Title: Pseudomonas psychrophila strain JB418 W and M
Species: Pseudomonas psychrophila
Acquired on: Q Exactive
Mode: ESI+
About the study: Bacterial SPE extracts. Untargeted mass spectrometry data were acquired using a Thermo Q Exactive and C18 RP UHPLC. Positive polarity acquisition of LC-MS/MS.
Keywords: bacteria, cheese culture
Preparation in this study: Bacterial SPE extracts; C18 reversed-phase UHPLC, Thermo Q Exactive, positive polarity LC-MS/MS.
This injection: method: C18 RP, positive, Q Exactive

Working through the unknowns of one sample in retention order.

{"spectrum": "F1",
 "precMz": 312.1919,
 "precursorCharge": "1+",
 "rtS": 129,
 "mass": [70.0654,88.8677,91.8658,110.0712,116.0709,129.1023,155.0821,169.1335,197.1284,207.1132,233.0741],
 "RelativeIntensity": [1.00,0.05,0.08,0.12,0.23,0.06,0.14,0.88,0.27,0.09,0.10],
 "assignment": ["C4H8N+","","","C5H8N3+","C5H10NO2+ (C10H16N2O2 lost)","C6H13N2O+ (C9H13NO3 lost)","C7H11N2O2+ (C8H15NO2 lost)","C9H17N2O+ (C6H9NO3 lost)","C10H17N2O2+ (C5H9NO2 lost)","C11H15N2O2+ (C4H11NO2 lost)",""]}
Annotation: Tentatively Pro-Val-Pro, CC(C)C(NC(=O)C1CCCN1)C(=O)N1CCCC1C(=O)O or a related isomer (C15H25N3O4, [M+H]+). Estimated probability 0.61.
Ranked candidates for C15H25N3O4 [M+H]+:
- 61% Pro-Val-Pro, CC(C)C(NC(=O)C1CCCN1)C(=O)N1CCCC1C(=O)O
- 6% Val-pro-pro, CC(C)C(N)C(=O)N1CCCC1C(=O)N1CCCC1C(=O)O
- 33% not listed

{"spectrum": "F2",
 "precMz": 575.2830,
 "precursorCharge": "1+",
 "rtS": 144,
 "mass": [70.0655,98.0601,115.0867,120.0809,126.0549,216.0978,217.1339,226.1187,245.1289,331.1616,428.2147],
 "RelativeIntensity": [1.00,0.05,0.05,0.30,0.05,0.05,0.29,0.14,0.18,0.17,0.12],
 "assignment": ["C4H8N+","C5H8NO+","C5H11N2O+","C8H10N+","C6H8NO2+","C8H14N3O4+","C13H17N2O+","C10H16N3O3+","C14H17N2O2+","C13H23N4O6+","C18H30N5O7+ (C9H9NO lost)"]}
Annotation: Tentatively NC(=O)CCC(NC(=O)C1CCCN1C(=O)C1CCCN1C(=O)C(N)Cc1ccccc1)C(=O)NC(CO)C(=O)O or a related isomer (C27H38N6O8, [M+H]+). Estimated probability 0.53.
Ranked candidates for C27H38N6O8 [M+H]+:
- 43% NC(=O)CCC(NC(=O)C1CCCN1C(=O)C1CCCN1C(=O)C(N)Cc1ccccc1)C(=O)NC(CO)C(=O)O
- 57% not listed

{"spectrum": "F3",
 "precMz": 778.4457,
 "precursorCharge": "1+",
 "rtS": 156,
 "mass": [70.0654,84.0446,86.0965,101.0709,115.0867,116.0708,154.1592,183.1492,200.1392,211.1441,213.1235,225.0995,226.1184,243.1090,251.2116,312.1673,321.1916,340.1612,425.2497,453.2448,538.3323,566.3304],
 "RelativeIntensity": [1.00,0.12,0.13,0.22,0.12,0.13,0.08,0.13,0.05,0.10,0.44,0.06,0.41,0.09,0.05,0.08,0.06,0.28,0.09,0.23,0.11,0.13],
 "assignment": ["C4H8N+","C4H6NO+","C5H12N+","C4H9N2O+","C5H11N2O+","C5H10NO2+","C10H20N+","C10H19N2O+","C9H18N3O2+","C11H19N2O2+","C10H17N2O3+","","C10H16N3O3+","C9H15N4O4+","C15H27N2O+","","","","","","","C26H44N7O7+"]}
Annotation: Tentatively CCC(C)C(NC(=O)C(CC(N)=O)NC(=O)C(CCC(N)=O)NC(=O)C1CCCN1C(=O)C(N)CC(C)C)C(=O)N1CCCC1C(=O)N1CCCC1C(=O)O or a related isomer (C36H59N9O10, [M+H]+). Likely class: Polypeptides. Estimated probability 0.52.
Ranked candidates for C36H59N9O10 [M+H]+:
- 17% CCC(C)C(NC(=O)C(CC(N)=O)NC(=O)C(CCC(N)=O)NC(=O)C1CCCN1C(=O)C(N)CC(C)C)C(=O)N1CCCC1C(=O)N1CCCC1C(=O)O
- 83% not listed

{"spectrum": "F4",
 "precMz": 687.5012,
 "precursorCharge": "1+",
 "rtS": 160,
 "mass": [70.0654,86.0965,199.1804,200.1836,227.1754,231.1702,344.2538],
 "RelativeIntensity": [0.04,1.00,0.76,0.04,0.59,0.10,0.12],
 "assignment": ["C4H8N+","C5H12N+","C11H23N2O+","","C12H23N2O2+","C11H23N2O3+","C17H34N3O4+"]}
Annotation: Ion formula probably C34H67N6O8+. Estimated probability 0.79.
Ranked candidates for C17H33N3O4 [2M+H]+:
- 10% Leu-Leu-Val, CC(C)CC(N)C(=O)NC(CC(C)C)C(=O)NC(C(=O)O)C(C)C
- 3% Leu-Ile-Val, CCC(C)C(NC(=O)C(N)CC(C)C)C(=O)NC(C(=O)O)C(C)C
- 3% Ile-Leu-Val, CCC(C)C(N)C(=O)NC(CC(C)C)C(=O)NC(C(=O)O)C(C)C
- 84% not listed

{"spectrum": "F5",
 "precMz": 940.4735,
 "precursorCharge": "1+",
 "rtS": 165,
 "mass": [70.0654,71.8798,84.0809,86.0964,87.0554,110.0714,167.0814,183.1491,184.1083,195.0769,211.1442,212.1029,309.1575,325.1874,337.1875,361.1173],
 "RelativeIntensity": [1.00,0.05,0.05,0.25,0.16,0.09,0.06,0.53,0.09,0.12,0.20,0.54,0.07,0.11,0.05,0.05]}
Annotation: Fragments with one fitting formula: 167.0814 C8H11N2O2+, 110.0714 C5H8N3+, 87.0554 C3H7N2O+, 86.0964 C5H12N+, 70.0654 C4H8N+.

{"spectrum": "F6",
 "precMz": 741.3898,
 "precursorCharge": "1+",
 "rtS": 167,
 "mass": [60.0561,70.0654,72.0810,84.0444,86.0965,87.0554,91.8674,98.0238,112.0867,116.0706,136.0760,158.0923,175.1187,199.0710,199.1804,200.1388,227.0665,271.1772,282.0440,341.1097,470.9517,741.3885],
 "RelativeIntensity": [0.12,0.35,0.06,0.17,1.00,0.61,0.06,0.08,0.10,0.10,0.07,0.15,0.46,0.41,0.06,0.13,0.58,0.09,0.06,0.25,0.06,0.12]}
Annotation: Fragments with one fitting formula: 158.0923 C6H12N3O2+, 136.0760 C8H10NO+, 116.0706 C5H10NO2+, 112.0867 C5H10N3+, 98.0238 C4H4NO2+, 87.0554 C3H7N2O+, 86.0965 C5H12N+, 84.0444 C4H6NO+, 72.0810 C4H10N+, 70.0654 C4H8N+.

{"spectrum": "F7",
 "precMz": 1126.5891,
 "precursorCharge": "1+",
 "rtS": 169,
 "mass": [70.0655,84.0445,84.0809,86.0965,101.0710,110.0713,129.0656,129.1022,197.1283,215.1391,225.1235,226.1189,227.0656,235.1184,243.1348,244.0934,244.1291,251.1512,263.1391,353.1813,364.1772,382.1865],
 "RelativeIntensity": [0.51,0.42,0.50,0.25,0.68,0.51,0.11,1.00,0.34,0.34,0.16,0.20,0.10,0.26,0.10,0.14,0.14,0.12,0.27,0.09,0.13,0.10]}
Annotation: Fragments with one fitting formula: 129.1022 C6H13N2O+, 129.0656 C5H9N2O2+, 110.0713 C5H8N3+, 101.0710 C4H9N2O+, 86.0965 C5H12N+, 84.0809 C5H10N+, 84.0445 C4H6NO+, 70.0655 C4H8N+.

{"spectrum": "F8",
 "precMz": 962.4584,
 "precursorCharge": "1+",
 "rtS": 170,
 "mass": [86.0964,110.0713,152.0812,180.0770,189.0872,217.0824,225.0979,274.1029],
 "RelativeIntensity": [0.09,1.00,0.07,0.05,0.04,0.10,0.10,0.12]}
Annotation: Fragments with one fitting formula: 110.0713 C5H8N3+, 86.0964 C5H12N+.

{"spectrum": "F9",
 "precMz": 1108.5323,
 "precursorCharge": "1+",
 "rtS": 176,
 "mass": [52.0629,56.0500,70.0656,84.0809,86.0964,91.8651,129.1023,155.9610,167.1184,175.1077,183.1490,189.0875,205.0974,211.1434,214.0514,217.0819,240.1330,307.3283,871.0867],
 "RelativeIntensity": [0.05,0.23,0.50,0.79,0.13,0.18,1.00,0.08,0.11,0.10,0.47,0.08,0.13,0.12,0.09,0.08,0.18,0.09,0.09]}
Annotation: Fragments with one fitting formula: 167.1184 C9H15N2O+, 129.1023 C6H13N2O+, 86.0964 C5H12N+, 84.0809 C5H10N+, 70.0656 C4H8N+.

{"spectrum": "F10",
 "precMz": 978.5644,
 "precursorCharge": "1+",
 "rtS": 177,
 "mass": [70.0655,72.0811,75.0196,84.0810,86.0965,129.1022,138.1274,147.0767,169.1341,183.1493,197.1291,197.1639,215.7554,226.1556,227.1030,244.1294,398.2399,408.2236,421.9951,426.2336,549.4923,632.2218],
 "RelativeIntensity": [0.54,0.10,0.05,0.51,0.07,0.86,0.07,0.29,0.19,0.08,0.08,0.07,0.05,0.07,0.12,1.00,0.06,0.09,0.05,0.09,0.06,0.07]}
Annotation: Fragments with one fitting formula: 169.1341 C9H17N2O+, 147.0767 C5H11N2O3+, 138.1274 C9H16N+, 129.1022 C6H13N2O+, 86.0965 C5H12N+, 84.0810 C5H10N+, 72.0811 C4H10N+, 70.0655 C4H8N+.

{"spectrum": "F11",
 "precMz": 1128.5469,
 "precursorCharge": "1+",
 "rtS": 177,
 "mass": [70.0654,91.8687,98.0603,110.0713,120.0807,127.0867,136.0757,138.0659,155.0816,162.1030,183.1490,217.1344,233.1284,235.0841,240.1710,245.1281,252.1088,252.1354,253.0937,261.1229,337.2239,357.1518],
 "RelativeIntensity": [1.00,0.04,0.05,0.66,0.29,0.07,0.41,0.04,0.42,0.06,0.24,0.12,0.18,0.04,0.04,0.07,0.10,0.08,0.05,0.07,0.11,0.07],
 "assignment": ["C4H8N+","","C5H8NO+","C5H8N3+","C8H10N+","C6H11N2O+","C8H10NO+","C6H8N3O+","C7H11N2O2+","C9H12N3+","C10H19N2O+","C13H17N2O+","C13H17N2O2+","","C12H22N3O2+","C14H17N2O2+","","","","C14H17N2O3+","C17H29N4O3+","C13H21N6O6+"]}
Annotation: Tentatively CCC(C)C(NC(=O)C1CCCN1C(=O)CNC(=O)C1CCCN1C(=O)C(Cc1ccccc1)NC(=O)C1CCCN1C(=O)C(N)Cc1ccc(O)cc1)C(=O)NC(Cc1cnc[nH]1)C(=O)NC(CC(N)=O)C(=O)NC(CO)C(=O)O or a related isomer (C54H73N13O14, [M+H]+). Estimated probability 0.52.

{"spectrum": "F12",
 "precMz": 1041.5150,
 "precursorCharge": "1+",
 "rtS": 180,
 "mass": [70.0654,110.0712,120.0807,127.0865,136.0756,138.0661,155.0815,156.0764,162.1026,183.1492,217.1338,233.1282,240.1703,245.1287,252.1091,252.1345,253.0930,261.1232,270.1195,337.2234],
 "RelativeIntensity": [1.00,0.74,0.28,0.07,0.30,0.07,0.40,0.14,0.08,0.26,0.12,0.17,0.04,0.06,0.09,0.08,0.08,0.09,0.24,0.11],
 "assignment": ["C4H8N+","C5H8N3+","C8H10N+","C6H11N2O+","C8H10NO+","C6H8N3O+","C7H11N2O2+","C6H10N3O2+","C9H12N3+","C10H19N2O+","C13H17N2O+","C13H17N2O2+","C12H22N3O2+","C14H17N2O2+","C10H14N5O3+","C12H18N3O3+","C10H13N4O4+","C14H17N2O3+","C10H16N5O4+","C17H29N4O3+"]}
Annotation: Tentatively CCC(C)C(NC(=O)C1CCCN1C(=O)CNC(=O)C1CCCN1C(=O)C(Cc1ccccc1)NC(=O)C1CCCN1C(=O)C(N)Cc1ccc(O)cc1)C(=O)NC(Cc1cnc[nH]1)C(=O)NC(CC(N)=O)C(=O)O or a related isomer (C51H68N12O12, [M+H]+). Estimated probability 0.51.
Ranked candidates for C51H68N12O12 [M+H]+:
- 11% CCC(C)C(NC(=O)C1CCCN1C(=O)CNC(=O)C1CCCN1C(=O)C(Cc1ccccc1)NC(=O)C1CCCN1C(=O)C(N)Cc1ccc(O)cc1)C(=O)NC(Cc1cnc[nH]1)C(=O)NC(CC(N)=O)C(=O)O
- 89% not listed

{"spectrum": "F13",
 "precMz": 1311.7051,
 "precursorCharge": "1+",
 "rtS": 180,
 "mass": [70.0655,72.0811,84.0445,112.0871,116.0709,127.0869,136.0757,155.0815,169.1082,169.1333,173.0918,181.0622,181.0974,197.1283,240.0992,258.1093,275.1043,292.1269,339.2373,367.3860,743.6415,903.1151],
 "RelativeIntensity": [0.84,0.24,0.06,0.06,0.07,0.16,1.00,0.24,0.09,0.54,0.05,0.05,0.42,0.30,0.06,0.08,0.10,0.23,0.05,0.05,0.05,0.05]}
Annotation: Fragments with one fitting formula: 169.1333 C9H17N2O+, 169.1082 C7H13N4O+, 155.0815 C7H11N2O2+, 136.0757 C8H10NO+, 127.0869 C6H11N2O+, 116.0709 C5H10NO2+, 112.0871 C5H10N3+, 84.0445 C4H6NO+, 72.0811 C4H10N+, 70.0655 C4H8N+.

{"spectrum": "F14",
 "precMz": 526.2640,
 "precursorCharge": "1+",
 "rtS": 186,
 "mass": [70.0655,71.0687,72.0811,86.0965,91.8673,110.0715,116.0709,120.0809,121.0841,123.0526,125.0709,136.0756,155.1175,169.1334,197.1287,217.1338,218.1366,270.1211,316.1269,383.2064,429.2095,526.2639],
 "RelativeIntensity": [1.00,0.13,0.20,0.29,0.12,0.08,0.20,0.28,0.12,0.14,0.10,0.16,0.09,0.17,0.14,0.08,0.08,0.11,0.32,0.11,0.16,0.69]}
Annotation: Fragments with one fitting formula: 169.1334 C9H17N2O+, 155.1175 C8H15N2O+, 136.0756 C8H10NO+, 125.0709 C6H9N2O+, 120.0809 C8H10N+, 116.0709 C5H10NO2+, 110.0715 C5H8N3+, 86.0965 C5H12N+, 72.0811 C4H10N+, 70.0655 C4H8N+.

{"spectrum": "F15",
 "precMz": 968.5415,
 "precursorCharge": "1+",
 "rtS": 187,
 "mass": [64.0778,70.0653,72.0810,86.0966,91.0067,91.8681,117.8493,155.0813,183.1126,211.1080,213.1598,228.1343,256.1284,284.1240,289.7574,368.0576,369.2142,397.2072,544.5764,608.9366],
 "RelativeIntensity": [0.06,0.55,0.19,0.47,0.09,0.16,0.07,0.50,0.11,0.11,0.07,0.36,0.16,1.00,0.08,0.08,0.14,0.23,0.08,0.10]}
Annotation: Fragments with one fitting formula: 155.0813 C7H11N2O2+, 86.0966 C5H12N+, 72.0810 C4H10N+, 70.0653 C4H8N+.

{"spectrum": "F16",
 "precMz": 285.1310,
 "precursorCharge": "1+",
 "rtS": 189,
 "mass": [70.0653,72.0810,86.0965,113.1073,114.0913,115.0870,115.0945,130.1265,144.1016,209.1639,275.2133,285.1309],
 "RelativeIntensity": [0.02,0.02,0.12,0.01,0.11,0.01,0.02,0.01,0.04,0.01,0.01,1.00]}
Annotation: Fragments with one fitting formula: 144.1016 C7H14NO2+, 115.0870 C5H11N2O+, 114.0913 C6H12NO+, 113.1073 C6H13N2+, 86.0965 C5H12N+, 72.0810 C4H10N+, 70.0653 C4H8N+. Ranked ion formulas (unconfirmed): C10H17N6O4+ 0.34.

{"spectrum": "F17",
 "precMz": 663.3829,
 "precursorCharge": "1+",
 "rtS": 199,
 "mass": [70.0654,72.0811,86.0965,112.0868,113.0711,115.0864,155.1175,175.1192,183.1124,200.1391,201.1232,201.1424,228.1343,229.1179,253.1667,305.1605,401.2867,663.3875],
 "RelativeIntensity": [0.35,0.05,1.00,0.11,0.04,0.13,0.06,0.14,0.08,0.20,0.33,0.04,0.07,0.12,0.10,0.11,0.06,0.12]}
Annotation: Fragments with one fitting formula: 155.1175 C8H15N2O+, 115.0864 C5H11N2O+, 112.0868 C5H10N3+, 86.0965 C5H12N+, 70.0654 C4H8N+.

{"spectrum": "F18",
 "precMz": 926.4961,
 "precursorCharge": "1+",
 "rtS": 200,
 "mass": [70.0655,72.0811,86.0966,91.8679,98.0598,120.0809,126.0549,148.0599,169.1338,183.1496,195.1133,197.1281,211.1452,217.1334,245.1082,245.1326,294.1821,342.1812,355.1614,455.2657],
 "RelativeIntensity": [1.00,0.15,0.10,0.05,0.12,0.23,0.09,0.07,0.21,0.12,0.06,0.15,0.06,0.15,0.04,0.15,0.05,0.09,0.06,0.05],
 "assignment": ["C4H8N+","C4H10N+","C5H12N+","","C5H8NO+","C8H10N+","C6H8NO2+","C5H10NO4+","C9H17N2O+","C10H19N2O+","C10H15N2O2+","C10H17N2O2+","","C13H17N2O+","","","C15H24N3O3+","C19H24N3O3+","C15H23N4O6+",""]}
Annotation: Tentatively CCC(C)C(NC(=O)C(Cc1ccccc1)NC(=O)C1CCCN1C(=O)C1CCCN1C(=O)C(N)C(C)C)C(=O)NC(CCC(N)=O)C(=O)N1CCCC1C(=O)NC(CCC(=O)O)C(=O)O or a related isomer (C45H67N9O12, [M+H]+). Estimated probability 0.52.
Ranked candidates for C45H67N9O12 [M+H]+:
- 15% CCC(C)C(NC(=O)C(Cc1ccccc1)NC(=O)C1CCCN1C(=O)C1CCCN1C(=O)C(N)C(C)C)C(=O)NC(CCC(N)=O)C(=O)N1CCCC1C(=O)NC(CCC(=O)O)C(=O)O
- 4% CC(C)CC(NC(=O)C(Cc1ccccc1)NC(=O)C1CCCN1C(=O)C1CCCN1C(=O)C(N)C(C)C)C(=O)NC(CCC(N)=O)C(=O)N1CCCC1C(=O)NC(CCC(=O)O)C(=O)O (in silico)
- 81% not listed

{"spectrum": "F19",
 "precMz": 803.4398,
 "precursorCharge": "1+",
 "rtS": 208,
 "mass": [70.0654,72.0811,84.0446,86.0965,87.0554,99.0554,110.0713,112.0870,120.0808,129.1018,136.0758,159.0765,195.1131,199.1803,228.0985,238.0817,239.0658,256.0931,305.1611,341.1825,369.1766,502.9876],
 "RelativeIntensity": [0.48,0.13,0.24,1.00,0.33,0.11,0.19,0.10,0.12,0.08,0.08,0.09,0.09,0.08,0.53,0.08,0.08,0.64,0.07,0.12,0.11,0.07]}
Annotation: Fragments with one fitting formula: 159.0765 C6H11N2O3+, 136.0758 C8H10NO+, 120.0808 C8H10N+, 112.0870 C5H10N3+, 110.0713 C5H8N3+, 99.0554 C4H7N2O+, 87.0554 C3H7N2O+, 86.0965 C5H12N+, 84.0446 C4H6NO+, 72.0811 C4H10N+, 70.0654 C4H8N+.

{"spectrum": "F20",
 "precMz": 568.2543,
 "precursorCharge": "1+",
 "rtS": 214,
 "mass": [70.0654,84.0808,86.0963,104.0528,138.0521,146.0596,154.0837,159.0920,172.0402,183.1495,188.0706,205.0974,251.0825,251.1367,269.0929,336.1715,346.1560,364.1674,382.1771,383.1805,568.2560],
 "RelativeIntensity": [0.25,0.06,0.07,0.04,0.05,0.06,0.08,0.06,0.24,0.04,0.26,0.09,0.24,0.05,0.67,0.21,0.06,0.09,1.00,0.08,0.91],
 "assignment": ["C4H8N+","C5H10N+","C5H12N+","C4H10NS+","C5H9NNaO2+","C9H8NO+","C6H13NNaO2+","C10H11N2+","","C10H19N2O+","","C11H13N2O2+","","C11H20N2NaO3+","","","","","","","C27H39N5NaO5S+ precursor"]}
Annotation: Ion formula probably C27H39N5NaO5S+. Estimated probability 0.54.

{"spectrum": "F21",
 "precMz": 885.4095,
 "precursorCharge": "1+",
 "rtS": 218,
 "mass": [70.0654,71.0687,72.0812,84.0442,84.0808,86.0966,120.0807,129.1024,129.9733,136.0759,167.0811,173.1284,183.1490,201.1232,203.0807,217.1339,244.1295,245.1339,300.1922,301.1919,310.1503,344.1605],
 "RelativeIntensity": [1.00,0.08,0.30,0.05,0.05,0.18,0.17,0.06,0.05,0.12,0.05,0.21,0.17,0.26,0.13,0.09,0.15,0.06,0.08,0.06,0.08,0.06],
 "assignment": ["C4H8N+","","C4H10N+","C4H6NO+","C5H10N+","C5H12N+","C8H10N+","C6H13N2O+","","C8H10NO+","C8H11N2O2+","C8H17N2O2+","C10H19N2O+","C9H17N2O3+","C11H11N2O2+","C13H17N2O+","C10H18N3O4+","","C14H26N3O4+","","",""]}
Annotation: Likely formula C43H58N8O11 ([M+Na]+, ion C43H58N8NaO11+). This ion alone may not settle the call. Estimated probability 0.74.

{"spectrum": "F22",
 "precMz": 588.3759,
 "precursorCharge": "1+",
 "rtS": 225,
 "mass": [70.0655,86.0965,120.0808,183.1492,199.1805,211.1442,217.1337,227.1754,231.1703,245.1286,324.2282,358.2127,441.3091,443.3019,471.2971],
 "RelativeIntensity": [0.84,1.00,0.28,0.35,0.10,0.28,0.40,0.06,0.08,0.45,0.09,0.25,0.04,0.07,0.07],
 "assignment": ["C4H8N+","C5H12N+","C8H10N+","C10H19N2O+","C11H23N2O+","C11H19N2O2+","C13H17N2O+","C12H23N2O2+","C11H23N2O3+","C14H17N2O2+","C17H30N3O3+","C20H28N3O3+","","C25H39N4O3+ (C6H11NO3 lost)","C26H39N4O4+ (C5H11NO2 lost)"]}
Annotation: Tentatively CCC(C)C(NC(=O)C1CCCN1C(=O)C(N)Cc1ccccc1)C(=O)NC(CC(C)C)C(=O)NC(C(=O)O)C(C)C or a related isomer (C31H49N5O6, [M+H]+). Estimated probability 0.53.
Ranked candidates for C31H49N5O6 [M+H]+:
- 30% CCC(C)C(NC(=O)C(NC(=O)C1CCCN1C(=O)C(N)Cc1ccccc1)C(C)CC)C(=O)NC(C(=O)O)C(C)C
- 8% CCC(C)C(NC(=O)C1CCCN1C(=O)C(N)Cc1ccccc1)C(=O)NC(CC(C)C)C(=O)NC(C(=O)O)C(C)C
- 62% not listed
